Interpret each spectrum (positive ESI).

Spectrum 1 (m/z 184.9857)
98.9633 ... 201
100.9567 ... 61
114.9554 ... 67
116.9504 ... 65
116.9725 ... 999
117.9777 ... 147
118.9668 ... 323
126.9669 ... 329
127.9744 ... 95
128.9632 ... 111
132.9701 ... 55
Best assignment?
Likely inorganic or metal-containing ion. Retention time: 11.5 min.

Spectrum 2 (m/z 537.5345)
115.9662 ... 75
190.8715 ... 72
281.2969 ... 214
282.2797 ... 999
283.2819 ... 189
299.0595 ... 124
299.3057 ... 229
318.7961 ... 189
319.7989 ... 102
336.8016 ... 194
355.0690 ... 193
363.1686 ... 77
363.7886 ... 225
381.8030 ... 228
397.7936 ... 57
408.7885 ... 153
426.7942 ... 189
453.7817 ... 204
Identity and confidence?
[M+H]+ of C34H68N2O2; a weak lead is N-[2-(hexadecanoylamino)ethyl]hexadecanamide, CCCCCCCCCCCCCCCC(=O)NCCNC(=O)CCCCCCCCCCCCCCC or something close to it. Some main peaks are unassigned, so the spectrum may be mixed. Retention time: 11.0 min.

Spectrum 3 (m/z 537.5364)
223.0651 ... 76
225.0462 ... 109
281.2982 ... 97
282.2788 ... 999 "C18H36NO+"
283.2821 ... 204
299.0618 ... 75
299.3057 ... 220 "C18H39N2O+"
318.7917 ... 126
336.8067 ... 61
355.0711 ... 64
363.1735 ... 54
363.7909 ... 166
381.8036 ... 73
408.7846 ... 86
409.7904 ... 57
426.7939 ... 114
453.7812 ... 99
471.8014 ... 56
Annotation?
Likely N-[2-(hexadecanoylamino)ethyl]hexadecanamide, CCCCCCCCCCCCCCCC(=O)NCCNC(=O)CCCCCCCCCCCCCCC or a close isomer (C34H68N2O2, [M+H]+). Likely class: Fatty Acyls. Retention time: 10.5 min.
Ranked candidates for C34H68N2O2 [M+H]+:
72% N-[2-(hexadecanoylamino)ethyl]hexadecanamide, CCCCCCCCCCCCCCCC(=O)NCCNC(=O)CCCCCCCCCCCCCCC
28% other

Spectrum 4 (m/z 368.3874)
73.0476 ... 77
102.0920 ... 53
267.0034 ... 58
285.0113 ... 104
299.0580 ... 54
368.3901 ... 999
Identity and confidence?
Likely siloxane background ion. Retention time: 10.4 min.

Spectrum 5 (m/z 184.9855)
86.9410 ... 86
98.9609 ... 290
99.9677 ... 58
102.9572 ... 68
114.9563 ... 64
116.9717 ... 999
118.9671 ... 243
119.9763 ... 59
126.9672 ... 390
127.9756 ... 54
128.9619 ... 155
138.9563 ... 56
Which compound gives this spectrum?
Likely inorganic or metal-containing ion. Retention time: 11.1 min.

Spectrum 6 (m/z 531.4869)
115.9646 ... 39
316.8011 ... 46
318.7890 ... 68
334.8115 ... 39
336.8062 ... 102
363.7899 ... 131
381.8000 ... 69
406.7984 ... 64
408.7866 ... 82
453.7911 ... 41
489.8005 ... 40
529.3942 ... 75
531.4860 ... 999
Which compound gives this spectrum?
The ion is C32H64N2NaO2+. Another ion of the same compound would help confirm this. Retention time: 10.7 min.

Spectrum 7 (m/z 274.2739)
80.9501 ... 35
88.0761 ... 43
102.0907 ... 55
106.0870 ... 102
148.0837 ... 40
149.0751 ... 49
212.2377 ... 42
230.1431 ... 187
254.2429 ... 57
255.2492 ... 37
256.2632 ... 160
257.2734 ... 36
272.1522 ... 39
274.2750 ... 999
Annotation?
The ion is C16H36NO2+. Retention time: 12.1 min.

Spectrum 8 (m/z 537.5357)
281.2956 ... 177 "C18H37N2+"
282.2796 ... 999 "C18H36NO+"
283.2827 ... 194
284.2850 ... 21
299.3060 ... 217 "C18H39N2O+"
300.3088 ... 46
537.5353 ... 34 "precursor"
Annotation?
[M+H]+ of C34H68N2O2; a weak lead is N-[2-(hexadecanoylamino)ethyl]hexadecanamide, CCCCCCCCCCCCCCCC(=O)NCCNC(=O)CCCCCCCCCCCCCCC or something close to it. Likely class: Fatty Acyls. Retention time: 11.5 min.
Ranked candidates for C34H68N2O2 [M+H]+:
68% N-[2-(hexadecanoylamino)ethyl]hexadecanamide, CCCCCCCCCCCCCCCC(=O)NCCNC(=O)CCCCCCCCCCCCCCC
32% other

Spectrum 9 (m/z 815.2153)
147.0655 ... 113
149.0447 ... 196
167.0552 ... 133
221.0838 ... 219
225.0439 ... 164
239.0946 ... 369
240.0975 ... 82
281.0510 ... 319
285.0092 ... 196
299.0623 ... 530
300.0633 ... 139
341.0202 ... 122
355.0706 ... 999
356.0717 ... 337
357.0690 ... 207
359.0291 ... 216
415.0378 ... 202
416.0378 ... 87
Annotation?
By mass alone: 149.0447 C5H9O5+, 147.0655 C6H11O4+. No formula scored well. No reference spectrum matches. Retention time: 10.4 min.

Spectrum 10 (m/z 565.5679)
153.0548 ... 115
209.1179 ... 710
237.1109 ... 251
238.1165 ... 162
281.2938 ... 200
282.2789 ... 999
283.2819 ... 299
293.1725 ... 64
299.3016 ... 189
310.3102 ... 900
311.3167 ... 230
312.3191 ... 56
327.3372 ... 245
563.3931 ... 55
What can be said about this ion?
Likely N-[2-(hexadecanoylamino)ethyl]octadecanamide, CCCCCCCCCCCCCCCCCC(=O)NCCNC(=O)CCCCCCCCCCCCCCC or a close isomer (C36H72N2O2, [M+H]+). Retention time: 10.9 min.

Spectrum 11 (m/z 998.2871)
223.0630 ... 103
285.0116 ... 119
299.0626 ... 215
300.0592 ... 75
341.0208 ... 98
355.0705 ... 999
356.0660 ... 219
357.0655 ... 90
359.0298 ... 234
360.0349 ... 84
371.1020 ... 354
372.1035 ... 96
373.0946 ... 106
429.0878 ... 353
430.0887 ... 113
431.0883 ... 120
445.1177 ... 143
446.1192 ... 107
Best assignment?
Likely siloxane background ion. Retention time: 11.4 min.

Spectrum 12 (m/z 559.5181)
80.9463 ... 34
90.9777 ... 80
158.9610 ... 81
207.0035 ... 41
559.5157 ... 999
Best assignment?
Likely inorganic or metal-containing ion. Retention time: 11.9 min.

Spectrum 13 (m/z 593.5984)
80.9499 ... 22
140.0687 ... 33
197.0795 ... 24
309.3254 ... 185
310.3110 ... 999 "C20H40NO+"
311.3134 ... 138
312.3165 ... 34
327.3373 ... 256 "C20H43N2O+"
328.3397 ... 44
338.3434 ... 24
590.3928 ... 28
590.4283 ... 26
591.3468 ... 27
593.5960 ... 82 "precursor"
Identity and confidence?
Likely CCCCCCCCCCCCCCCCCC(=O)NCCNC(=O)CCCCCCCCCCCCCCCCC or a close isomer (C38H76N2O2, [M+H]+). Likely class: Fatty Acyls. Retention time: 11.8 min.
Ranked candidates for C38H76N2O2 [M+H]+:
75% CCCCCCCCCCCCCCCCCC(=O)NCCNC(=O)CCCCCCCCCCCCCCCCC
25% other

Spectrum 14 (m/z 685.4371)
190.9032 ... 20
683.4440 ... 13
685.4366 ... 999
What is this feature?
Ion formula probably C42H63NaO4P+. Another ion of the same compound would help confirm this. Retention time: 11.2 min.

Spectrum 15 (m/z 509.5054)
225.2338 ... 40
226.2161 ... 150 "C14H28NO+"
227.2177 ... 25
253.2649 ... 178 "C16H33N2+"
254.2486 ... 900 "C16H32NO+"
255.2519 ... 176
271.2717 ... 111
272.2753 ... 23
281.2959 ... 149 "C18H37N2+"
282.2800 ... 999 "C18H36NO+"
283.2824 ... 190
299.3073 ... 129
300.3085 ... 28
309.3246 ... 20
310.3109 ... 154 "C20H40NO+"
311.3160 ... 67
327.3362 ... 29
509.5055 ... 28 "precursor"
What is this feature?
[M+H]+ of C32H64N2O2; a weak lead is N-[2-(tetradecanoylamino)ethyl]hexadecanamide, CCCCCCCCCCCCCCCC(=O)NCCNC(=O)CCCCCCCCCCCCC or something close to it. Likely class: Fatty Acyls. Retention time: 10.6 min.
Ranked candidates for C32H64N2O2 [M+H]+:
50% N-[2-(tetradecanoylamino)ethyl]hexadecanamide, CCCCCCCCCCCCCCCC(=O)NCCNC(=O)CCCCCCCCCCCCC
50% other

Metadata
Source: Acinonyx jubatus
Acquired on: maXis
Study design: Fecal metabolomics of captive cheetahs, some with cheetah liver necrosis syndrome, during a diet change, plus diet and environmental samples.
Treatment: Special Beef diet
Health: unhealthy (liver necrosis syndrome or other condition)
Material: feces
Title: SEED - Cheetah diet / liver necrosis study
